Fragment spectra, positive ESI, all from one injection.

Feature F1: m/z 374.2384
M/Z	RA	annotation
64.977	16
70.065	19
87.044	21	C4H7O2+
89.060	100	C4H9O2+
90.906	20
91.058	37
101.060	41	C5H9O2+
133.086	93	C6H13O3+
142.856	18
143.011	17
143.884	18
145.086	45	C7H13O3+
Annotation: Ion C15H36NO9+, likely [M+NH4]+ of C15H32O9; structure open. Likely class: Glycerolipids. This scan alone may not settle the call. (p = 0.92). Elutes at 653 s.
Candidates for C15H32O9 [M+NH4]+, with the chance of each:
  1,3-bis[2-[2-(2-hydroxyethoxy)ethoxy]ethoxy]propan-2-ol, OCCOCCOCCOCC(O)COCCOCCOCCO: 29%
  OCCOCCOCC(COCCOCCO)OCCOCCO: 6%
  OCCOCCOCCOCCOCCOCCOCC(O)CO: 4%
  not listed: 61%

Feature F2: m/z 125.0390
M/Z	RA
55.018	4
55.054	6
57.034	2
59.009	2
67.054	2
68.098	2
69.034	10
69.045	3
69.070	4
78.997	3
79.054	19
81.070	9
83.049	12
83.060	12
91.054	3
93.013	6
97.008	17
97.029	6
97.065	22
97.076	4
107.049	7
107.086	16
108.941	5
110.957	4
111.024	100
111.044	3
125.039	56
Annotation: Losses from the precursor: C2H4 to 97.008. Elutes at 653 s.

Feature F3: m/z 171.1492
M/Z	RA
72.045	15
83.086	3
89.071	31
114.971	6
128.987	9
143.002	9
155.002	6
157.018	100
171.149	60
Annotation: Tentative composition C9H19N2O+. Elutes at 654 s.

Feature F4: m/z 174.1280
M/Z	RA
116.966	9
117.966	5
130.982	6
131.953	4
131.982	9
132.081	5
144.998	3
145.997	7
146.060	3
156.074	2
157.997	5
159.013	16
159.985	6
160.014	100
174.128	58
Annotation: Tentative composition C12H16N+. The call may need more than this one scan. Some main peaks are unassigned, so the spectrum may be mixed. Elutes at 655 s.

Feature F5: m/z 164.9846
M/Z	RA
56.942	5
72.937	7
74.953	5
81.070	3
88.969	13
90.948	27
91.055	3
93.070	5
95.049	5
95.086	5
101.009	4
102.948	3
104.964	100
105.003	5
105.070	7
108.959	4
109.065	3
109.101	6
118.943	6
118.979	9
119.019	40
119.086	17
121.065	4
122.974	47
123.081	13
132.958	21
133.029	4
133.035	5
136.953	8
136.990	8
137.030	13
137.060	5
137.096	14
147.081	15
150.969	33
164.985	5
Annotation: Reads as iron adduct ion (FeC3H9O4+). This scan alone may not settle the call. (p = 0.95). Elutes at 656 s.

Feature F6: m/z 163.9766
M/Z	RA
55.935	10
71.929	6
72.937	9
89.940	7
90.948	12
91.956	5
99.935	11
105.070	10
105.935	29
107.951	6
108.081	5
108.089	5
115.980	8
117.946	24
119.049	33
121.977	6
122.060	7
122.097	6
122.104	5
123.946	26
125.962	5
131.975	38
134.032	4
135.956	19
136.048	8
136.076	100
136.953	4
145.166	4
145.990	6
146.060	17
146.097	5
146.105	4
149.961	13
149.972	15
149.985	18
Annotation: Likely inorganic or metal-containing ion. (p = 0.80). Elutes at 656 s.

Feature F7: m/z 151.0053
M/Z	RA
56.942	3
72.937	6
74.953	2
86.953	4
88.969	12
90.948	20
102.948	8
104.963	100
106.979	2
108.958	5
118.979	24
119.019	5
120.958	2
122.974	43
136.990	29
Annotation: Likely inorganic or metal-containing ion. (p = 0.80). Elutes at 657 s.

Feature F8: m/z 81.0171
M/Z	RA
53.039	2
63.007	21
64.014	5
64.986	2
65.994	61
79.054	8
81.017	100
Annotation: Losses from the precursor: H2O to 63.007. Elutes at 657 s.

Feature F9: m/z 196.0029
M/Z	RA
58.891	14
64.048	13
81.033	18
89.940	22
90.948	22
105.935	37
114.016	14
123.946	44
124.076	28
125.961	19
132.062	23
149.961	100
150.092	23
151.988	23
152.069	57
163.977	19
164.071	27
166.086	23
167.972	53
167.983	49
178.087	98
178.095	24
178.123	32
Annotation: Reads as iron adduct ion (FeC4H12O5+). This scan alone may not settle the call. (p = 0.95). Elutes at 657 s.

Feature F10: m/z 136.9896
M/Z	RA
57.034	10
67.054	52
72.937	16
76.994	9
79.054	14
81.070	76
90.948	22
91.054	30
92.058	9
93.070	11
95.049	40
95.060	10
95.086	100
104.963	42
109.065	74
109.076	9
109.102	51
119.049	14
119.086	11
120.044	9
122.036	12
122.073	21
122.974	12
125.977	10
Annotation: Reads as iron adduct ion (FeC2H9O3+). This scan alone may not settle the call. (p = 0.95). Elutes at 659 s.

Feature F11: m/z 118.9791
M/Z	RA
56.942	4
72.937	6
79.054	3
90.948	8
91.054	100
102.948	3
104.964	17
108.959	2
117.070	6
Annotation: Unassigned. Elutes at 661 s.

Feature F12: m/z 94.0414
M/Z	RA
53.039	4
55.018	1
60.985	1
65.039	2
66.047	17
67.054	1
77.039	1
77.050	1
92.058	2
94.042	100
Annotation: Losses from the precursor: CO to 66.047. By mass alone: 65.039 C5H5+, 53.039 C4H5+. Elutes at 662 s.

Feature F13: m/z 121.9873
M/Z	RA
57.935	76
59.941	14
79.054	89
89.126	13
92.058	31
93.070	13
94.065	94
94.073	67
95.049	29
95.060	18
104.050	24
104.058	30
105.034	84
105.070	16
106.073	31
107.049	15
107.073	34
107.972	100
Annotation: Not annotated. Elutes at 662 s.

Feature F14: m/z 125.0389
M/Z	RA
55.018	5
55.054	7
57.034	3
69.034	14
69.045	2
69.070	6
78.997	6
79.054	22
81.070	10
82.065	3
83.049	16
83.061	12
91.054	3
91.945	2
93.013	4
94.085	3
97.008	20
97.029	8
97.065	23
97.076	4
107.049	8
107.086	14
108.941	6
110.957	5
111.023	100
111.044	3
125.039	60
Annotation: Losses from the precursor: C2H4 to 97.008. Elutes at 664 s.

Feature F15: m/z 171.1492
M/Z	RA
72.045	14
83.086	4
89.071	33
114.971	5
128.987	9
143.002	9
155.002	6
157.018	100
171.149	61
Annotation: Tentative composition C9H19N2O+. Elutes at 665 s.

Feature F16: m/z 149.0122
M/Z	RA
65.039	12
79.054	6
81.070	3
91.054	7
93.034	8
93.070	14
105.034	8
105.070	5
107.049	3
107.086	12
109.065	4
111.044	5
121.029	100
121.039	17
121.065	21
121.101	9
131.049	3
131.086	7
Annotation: No annotation. Elutes at 665 s.

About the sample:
Acquired on: Q Exactive HF
Preparation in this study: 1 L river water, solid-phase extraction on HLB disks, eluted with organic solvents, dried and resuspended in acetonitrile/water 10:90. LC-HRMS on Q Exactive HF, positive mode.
Method: LC-HRMS Q Exactive HF, positive mode
Setting: river, Luxembourg monitoring
Material: river surface water
Extract: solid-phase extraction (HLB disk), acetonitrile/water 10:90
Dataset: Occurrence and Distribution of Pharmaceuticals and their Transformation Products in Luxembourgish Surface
